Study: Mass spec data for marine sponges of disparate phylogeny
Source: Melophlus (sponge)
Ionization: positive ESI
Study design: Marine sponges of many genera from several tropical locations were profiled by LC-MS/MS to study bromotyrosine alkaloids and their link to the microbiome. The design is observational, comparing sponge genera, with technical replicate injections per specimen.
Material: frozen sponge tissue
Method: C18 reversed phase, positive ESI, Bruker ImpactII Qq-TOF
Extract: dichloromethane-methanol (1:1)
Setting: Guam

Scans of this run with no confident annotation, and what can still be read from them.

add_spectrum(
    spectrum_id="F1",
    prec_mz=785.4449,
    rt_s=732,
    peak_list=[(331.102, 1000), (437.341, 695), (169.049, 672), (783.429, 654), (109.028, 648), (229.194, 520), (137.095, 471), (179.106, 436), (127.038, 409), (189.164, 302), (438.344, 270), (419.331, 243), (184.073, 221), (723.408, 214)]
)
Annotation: C44H65O12+; most likely C44H64O12 as [M+H]+. No structure assigned.
Fragment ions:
  723.408: C42H59O10+ (C2H6O2 lost)
  437.341: C30H45O2+
  419.331: C30H43O+
  331.102: C14H19O9+
  229.194: C17H25+
  189.164: C14H21+
  184.073: C9H12O4+•
  179.106: C11H15O2+
  169.049: C8H9O4+
  137.095: C9H13O+
  127.038: C6H7O3+
  109.028: C6H5O2+

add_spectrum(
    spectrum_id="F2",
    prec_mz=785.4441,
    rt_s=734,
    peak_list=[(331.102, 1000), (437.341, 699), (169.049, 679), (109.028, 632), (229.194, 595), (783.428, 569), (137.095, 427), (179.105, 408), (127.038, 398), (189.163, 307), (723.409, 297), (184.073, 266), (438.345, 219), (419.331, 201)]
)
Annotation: C44H65O12+; most likely C44H64O12 as [M+H]+. No structure assigned.
Fragment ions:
  723.409: C42H59O10+ (C2H6O2 lost)
  437.341: C30H45O2+
  419.331: C30H43O+
  331.102: C14H19O9+
  229.194: C17H25+
  189.163: C14H21+
  184.073: C9H12O4+•
  179.105: C11H15O2+
  169.049: C8H9O4+
  137.095: C9H13O+
  127.038: C6H7O3+
  109.028: C6H5O2+

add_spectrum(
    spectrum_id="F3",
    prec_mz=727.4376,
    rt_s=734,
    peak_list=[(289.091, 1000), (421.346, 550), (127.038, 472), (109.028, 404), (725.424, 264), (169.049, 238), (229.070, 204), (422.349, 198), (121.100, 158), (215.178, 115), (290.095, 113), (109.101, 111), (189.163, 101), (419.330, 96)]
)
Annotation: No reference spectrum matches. Tentative formulas, best first: C40H64NaO10+ 0.19. Low-mass fragments fit 121.100 C9H13+, 109.101 C8H13+.
